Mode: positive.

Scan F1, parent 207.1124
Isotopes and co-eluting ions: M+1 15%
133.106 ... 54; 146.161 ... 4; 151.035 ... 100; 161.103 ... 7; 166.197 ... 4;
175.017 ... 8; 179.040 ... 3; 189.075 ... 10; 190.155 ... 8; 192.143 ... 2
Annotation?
Tentative composition C11H15N2O2+. This ion alone may not settle the call. Much of the strong signal is not assigned to this ion. Retention 14.6 min. Energy setting: 35.

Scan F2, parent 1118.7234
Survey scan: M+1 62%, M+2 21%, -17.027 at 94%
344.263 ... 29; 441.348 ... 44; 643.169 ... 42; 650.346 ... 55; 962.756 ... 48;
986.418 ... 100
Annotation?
Tentative composition C60H96N9O11+. This scan alone may not settle the call. Retention 14.3 min. Energy setting: 35.

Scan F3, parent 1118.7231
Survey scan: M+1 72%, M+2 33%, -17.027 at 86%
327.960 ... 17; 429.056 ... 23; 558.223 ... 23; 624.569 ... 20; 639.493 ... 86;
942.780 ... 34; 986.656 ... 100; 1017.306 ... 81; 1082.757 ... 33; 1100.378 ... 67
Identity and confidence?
Tentative composition C60H96N9O11+. This scan alone may not settle the call. Much of the strong signal is not assigned to this ion. Retention 14.3 min. Energy setting: 35.

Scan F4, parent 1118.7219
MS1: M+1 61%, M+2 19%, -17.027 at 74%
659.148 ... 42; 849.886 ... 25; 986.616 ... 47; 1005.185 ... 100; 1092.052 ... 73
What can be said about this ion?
Tentative composition C60H96N9O11+. This scan alone may not settle the call. Much of the strong signal is not assigned to this ion. Retention 14.4 min. Energy setting: 35.

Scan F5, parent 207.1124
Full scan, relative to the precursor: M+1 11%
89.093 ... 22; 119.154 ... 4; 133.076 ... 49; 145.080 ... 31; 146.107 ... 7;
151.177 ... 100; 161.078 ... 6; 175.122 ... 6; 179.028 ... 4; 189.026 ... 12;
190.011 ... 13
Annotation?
Tentative composition C11H15N2O2+. This ion alone may not settle the call. Much of the strong signal is not assigned to this ion. Retention 14.6 min. Energy setting: 35.

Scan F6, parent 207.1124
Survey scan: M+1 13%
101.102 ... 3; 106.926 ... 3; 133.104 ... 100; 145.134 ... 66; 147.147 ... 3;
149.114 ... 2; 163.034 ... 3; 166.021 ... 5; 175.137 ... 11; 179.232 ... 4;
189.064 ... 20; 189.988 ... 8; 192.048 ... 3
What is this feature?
Tentative composition C11H15N2O2+. This ion alone may not settle the call. Much of the strong signal is not assigned to this ion. Retention 14.7 min. Energy setting: 35.

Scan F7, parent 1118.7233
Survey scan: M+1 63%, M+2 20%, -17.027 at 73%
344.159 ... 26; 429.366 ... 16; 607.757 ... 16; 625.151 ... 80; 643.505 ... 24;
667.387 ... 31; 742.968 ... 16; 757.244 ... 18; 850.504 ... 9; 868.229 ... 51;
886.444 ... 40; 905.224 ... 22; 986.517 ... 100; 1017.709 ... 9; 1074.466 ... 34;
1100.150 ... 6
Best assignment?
Tentative composition C60H96N9O11+. This scan alone may not settle the call. Much of the strong signal is not assigned to this ion. Retention 14.2 min. Energy setting: 35.

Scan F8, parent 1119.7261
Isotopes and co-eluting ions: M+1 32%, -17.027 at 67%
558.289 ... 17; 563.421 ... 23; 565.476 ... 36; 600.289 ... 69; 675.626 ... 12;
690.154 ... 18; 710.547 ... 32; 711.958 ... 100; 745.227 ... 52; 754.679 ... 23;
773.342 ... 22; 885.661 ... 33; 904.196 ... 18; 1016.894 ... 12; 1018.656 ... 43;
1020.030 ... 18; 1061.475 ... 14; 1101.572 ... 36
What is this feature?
Tentative composition C60H96N9O11+. What was isolated is the M+1 isotope of that ion. Retention 14.2 min. Energy setting: 35.

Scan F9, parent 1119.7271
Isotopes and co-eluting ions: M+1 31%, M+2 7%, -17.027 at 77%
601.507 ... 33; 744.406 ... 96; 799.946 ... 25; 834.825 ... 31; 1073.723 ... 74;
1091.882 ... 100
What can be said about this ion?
Tentative composition C60H96N9O11+. What was isolated is the M+1 isotope of that ion. Retention 14.4 min. Energy setting: 35.

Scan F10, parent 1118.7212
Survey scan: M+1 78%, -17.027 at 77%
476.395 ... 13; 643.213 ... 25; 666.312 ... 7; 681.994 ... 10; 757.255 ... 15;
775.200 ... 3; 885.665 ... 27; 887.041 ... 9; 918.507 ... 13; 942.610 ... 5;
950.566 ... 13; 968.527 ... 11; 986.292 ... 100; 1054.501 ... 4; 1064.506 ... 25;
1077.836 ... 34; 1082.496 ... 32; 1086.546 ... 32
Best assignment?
Tentative composition C60H96N9O11+. This scan alone may not settle the call. Much of the strong signal is not assigned to this ion. Retention 14.2 min. Energy setting: 35.

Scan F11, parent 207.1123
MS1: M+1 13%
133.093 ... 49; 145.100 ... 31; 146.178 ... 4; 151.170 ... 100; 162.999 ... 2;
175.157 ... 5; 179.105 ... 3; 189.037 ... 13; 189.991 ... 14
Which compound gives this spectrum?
Tentative composition C11H15N2O2+. This ion alone may not settle the call. Much of the strong signal is not assigned to this ion. Retention 14.6 min. Energy setting: 35.

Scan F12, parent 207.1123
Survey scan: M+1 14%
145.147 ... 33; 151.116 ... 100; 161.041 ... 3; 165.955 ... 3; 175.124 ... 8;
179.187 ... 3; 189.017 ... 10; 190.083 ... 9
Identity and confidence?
Tentative composition C11H15N2O2+. This ion alone may not settle the call. Much of the strong signal is not assigned to this ion. Retention 14.7 min. Energy setting: 35.

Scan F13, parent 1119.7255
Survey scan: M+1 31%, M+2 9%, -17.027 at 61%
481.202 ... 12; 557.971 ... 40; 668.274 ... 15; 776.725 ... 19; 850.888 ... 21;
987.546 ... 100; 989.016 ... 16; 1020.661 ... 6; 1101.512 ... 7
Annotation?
Tentative composition C60H96N9O11+. What was isolated is the M+1 isotope of that ion. Retention 14.3 min. Energy setting: 35.

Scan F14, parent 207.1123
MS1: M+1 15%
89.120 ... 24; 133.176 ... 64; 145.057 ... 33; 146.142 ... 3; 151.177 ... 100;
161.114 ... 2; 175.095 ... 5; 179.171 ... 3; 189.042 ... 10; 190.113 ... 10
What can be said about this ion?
Tentative composition C11H15N2O2+. This ion alone may not settle the call. Much of the strong signal is not assigned to this ion. Retention 14.7 min. Energy setting: 35.

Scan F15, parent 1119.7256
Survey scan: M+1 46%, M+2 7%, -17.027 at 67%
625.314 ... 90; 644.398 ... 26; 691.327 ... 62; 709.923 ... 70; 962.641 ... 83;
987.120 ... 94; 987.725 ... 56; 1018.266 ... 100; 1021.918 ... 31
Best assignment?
Tentative composition C60H96N9O11+. What was isolated is the M+1 isotope of that ion. Confidence 0.80. Retention 14.3 min. Energy setting: 35.

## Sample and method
Study organism: Brassica oleracea var. capitata
Instrument: LTQ-FT (Thermo Fisher Scientific)
Run details: tissue: leaf; cultivar: YR Tenkuu; organism: Brassica oleracea var. capitata
Project: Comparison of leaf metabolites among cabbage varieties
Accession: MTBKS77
